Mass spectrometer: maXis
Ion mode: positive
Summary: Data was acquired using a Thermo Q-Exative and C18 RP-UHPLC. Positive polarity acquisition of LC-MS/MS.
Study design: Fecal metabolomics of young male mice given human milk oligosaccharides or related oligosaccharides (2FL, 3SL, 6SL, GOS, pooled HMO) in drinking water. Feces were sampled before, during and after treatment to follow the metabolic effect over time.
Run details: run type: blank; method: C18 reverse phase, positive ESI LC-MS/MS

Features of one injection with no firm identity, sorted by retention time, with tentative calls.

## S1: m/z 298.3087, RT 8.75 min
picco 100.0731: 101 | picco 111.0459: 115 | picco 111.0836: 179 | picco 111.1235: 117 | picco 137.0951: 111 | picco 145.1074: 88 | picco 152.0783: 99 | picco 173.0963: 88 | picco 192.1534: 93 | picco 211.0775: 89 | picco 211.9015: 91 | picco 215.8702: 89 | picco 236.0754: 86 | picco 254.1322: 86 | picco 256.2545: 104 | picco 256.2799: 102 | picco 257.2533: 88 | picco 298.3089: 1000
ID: Best ion formula, uncertain: C19H40NO+. This scan alone may not settle the call.

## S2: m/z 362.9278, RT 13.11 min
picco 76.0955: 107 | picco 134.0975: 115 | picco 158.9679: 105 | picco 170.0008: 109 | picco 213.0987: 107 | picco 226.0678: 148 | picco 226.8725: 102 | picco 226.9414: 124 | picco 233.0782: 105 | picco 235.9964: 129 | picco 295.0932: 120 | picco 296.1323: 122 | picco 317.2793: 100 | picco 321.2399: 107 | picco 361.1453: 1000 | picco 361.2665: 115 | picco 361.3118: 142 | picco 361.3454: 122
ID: By mass alone: 134.0975 C9H12N+.

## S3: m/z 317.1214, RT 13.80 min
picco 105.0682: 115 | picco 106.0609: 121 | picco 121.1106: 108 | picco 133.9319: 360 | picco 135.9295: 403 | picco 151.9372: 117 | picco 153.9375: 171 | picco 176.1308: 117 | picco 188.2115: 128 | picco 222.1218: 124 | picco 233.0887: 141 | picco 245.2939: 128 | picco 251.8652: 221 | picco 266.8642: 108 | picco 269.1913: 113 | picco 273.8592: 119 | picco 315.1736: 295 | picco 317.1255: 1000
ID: Not annotated.
